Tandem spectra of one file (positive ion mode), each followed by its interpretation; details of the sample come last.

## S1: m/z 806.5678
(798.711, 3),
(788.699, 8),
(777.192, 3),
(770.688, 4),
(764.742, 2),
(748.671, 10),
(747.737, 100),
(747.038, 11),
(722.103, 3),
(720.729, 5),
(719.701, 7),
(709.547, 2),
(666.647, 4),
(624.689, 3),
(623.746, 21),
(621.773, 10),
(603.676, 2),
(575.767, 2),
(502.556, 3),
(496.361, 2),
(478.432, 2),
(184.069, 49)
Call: Best ion formula, uncertain: C46H81NO8P+. Some main peaks are unassigned, so the spectrum may be mixed. Retention 40.1 min.

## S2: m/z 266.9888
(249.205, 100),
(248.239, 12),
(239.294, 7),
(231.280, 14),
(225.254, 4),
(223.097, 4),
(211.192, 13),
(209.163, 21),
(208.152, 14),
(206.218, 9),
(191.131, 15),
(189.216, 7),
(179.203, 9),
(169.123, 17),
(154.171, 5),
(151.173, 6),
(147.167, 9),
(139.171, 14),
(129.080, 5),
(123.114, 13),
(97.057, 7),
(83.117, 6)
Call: Reads as inorganic or metal-containing ion. This scan alone may not settle the call. Retention 40.7 min.

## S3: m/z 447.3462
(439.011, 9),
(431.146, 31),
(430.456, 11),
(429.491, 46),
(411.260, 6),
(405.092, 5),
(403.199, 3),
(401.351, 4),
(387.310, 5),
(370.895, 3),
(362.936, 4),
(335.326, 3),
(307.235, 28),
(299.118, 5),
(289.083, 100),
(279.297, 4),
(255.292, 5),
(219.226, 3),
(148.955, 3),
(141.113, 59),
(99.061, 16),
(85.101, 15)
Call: Fragments with one fitting formula: 141.113 C6H13N4+, 85.101 C6H13+. Retention 39.8 min.

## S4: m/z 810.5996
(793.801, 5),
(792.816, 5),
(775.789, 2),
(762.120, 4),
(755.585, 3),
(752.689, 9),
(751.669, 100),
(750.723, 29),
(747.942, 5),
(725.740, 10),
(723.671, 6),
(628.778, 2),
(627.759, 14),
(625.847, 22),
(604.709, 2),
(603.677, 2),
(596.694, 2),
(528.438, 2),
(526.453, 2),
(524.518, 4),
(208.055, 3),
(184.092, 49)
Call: Best ion formula, uncertain: C46H85NO8P+. Some main peaks are unassigned, so the spectrum may be mixed. Retention 41.7 min.

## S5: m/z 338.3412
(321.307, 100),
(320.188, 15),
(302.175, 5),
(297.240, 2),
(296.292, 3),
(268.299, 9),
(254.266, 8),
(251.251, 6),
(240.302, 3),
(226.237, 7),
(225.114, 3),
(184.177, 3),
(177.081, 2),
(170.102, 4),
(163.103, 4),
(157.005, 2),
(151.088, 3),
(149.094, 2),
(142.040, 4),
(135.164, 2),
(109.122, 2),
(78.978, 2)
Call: Composition C22H44NO+; not identified further. This scan alone may not settle the call. Some main peaks are unassigned, so the spectrum may be mixed. Retention 41.6 min.

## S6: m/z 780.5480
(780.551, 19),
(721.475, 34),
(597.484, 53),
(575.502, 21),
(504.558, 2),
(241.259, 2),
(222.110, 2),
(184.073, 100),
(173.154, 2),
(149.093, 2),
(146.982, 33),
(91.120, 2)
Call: Neutral losses: C3H9N to 721.475. Best ion formula, uncertain: C42H80NNaO8P+. Retention 40.8 min.

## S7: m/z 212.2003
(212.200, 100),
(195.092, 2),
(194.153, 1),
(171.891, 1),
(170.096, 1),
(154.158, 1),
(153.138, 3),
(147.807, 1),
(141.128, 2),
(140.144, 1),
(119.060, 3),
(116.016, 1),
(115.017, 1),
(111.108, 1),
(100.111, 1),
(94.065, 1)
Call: Best ion formula, uncertain: C13H26NO+. This spectrum alone may not be enough to confirm it. Retention 41.0 min.

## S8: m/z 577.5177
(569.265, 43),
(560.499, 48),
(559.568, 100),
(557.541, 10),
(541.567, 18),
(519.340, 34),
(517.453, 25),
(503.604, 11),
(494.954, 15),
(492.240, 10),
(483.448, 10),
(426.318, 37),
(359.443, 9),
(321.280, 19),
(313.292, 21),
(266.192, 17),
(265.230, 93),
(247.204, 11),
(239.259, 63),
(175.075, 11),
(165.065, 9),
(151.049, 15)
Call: Composition C37H69O4+; not identified further. This scan alone may not settle the call. Some main peaks are unassigned, so the spectrum may be mixed. Retention 41.5 min.

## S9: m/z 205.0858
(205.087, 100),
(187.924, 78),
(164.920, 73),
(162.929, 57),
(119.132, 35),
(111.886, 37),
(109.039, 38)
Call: Reads as inorganic or metal-containing ion. Retention 42.5 min.

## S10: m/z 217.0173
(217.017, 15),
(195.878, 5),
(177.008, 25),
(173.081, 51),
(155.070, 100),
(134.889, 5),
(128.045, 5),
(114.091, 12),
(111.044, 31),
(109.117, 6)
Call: Unknown. Retention 39.7 min.

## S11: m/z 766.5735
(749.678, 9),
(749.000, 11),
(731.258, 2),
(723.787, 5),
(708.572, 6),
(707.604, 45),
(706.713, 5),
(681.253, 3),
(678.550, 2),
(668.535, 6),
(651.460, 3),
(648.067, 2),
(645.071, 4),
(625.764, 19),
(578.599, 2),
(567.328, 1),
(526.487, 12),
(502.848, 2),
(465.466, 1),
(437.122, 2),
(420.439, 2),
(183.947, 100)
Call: Best ion formula, uncertain: C44H81NO7P+. Some main peaks are unassigned, so the spectrum may be mixed. Retention 40.1 min.

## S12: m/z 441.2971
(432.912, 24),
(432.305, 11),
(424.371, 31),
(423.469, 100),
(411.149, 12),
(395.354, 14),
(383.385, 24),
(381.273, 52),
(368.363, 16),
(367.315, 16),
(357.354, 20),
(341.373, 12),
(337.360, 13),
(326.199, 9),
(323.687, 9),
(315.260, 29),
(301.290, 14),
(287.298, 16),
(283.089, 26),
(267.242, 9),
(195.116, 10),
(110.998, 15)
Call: Best ion formula, uncertain: C26H42NaO4+. Another ion of the same compound would help confirm this. Some main peaks are unassigned, so the spectrum may be mixed. Retention 40.4 min.

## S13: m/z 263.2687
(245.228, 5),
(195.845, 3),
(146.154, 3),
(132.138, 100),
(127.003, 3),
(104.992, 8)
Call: Best ion formula, uncertain: C14H35N2O2+. Retention 41.1 min.

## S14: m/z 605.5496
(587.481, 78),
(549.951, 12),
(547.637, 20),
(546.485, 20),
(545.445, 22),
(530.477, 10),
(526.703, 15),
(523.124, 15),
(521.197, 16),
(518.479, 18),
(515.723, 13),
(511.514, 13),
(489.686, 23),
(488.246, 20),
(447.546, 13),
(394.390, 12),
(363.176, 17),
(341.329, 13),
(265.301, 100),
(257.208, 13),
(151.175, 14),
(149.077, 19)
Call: Composition C39H73O4+; not identified further. This scan alone may not settle the call. Some main peaks are unassigned, so the spectrum may be mixed. Retention 39.6 min.

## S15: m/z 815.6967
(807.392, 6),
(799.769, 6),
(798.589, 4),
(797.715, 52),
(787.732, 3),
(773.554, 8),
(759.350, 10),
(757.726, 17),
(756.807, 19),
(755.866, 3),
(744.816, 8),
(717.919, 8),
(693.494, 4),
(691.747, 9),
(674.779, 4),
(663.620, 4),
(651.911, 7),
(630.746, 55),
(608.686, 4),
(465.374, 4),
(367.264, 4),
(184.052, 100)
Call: A weak lead: SM 42:1;O2, C47H95N2O6P, [M+H]+. Retention 39.7 min.

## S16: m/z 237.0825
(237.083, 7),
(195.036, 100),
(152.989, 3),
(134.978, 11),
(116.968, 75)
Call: Likely calcium adduct ion: CaC8H21O3S+. Retention 42.4 min.

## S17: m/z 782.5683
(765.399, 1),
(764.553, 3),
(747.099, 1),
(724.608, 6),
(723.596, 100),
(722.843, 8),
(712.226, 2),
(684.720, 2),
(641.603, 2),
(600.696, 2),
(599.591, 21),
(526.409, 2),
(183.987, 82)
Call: Best ion formula, uncertain: C44H81NO8P+. This spectrum alone may not be enough to confirm it. Retention 39.7 min.

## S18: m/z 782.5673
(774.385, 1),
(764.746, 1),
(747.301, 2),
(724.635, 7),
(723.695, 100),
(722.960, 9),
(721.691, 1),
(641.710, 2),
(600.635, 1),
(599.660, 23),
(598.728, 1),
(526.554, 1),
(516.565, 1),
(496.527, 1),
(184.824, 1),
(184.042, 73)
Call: Best ion formula, uncertain: C44H81NO8P+. Some main peaks are unassigned, so the spectrum may be mixed. Retention 42.9 min.

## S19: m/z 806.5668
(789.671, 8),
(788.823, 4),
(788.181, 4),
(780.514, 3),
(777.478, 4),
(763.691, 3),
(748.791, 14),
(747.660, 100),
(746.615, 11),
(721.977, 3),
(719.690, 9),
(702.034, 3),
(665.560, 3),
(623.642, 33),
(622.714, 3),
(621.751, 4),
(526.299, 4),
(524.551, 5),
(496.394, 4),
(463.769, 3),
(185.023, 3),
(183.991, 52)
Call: Best ion formula, uncertain: C46H81NO8P+. Some main peaks are unassigned, so the spectrum may be mixed. Retention 41.1 min.

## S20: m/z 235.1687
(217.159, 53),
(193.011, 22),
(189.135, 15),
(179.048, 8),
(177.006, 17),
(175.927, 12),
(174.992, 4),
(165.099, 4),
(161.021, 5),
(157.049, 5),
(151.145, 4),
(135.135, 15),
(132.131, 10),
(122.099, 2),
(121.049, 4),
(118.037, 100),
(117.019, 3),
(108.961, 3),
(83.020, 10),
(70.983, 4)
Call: Neutral losses: H2O to 217.159. Best ion formula, uncertain: C15H23O2+. Some main peaks are unassigned, so the spectrum may be mixed. Retention 40.5 min.

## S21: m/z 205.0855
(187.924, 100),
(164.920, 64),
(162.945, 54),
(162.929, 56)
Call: Best ion formula, uncertain: C12H13O3+. Retention 41.1 min.

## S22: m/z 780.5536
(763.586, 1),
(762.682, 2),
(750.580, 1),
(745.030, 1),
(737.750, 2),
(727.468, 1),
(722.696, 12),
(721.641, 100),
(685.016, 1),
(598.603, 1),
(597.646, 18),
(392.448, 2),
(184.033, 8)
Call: Best ion formula, uncertain: C44H79NO8P+. Some main peaks are unassigned, so the spectrum may be mixed. Retention 42.2 min.

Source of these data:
Sample origin: Papio anubis
Mass spectrometer: LTQ Orbitrap Velos (Thermo Scientific)
Preparation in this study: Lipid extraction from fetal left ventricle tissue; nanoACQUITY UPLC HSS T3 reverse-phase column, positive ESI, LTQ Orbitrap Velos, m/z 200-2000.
Run details: material: fetal cardiac tissue
Project: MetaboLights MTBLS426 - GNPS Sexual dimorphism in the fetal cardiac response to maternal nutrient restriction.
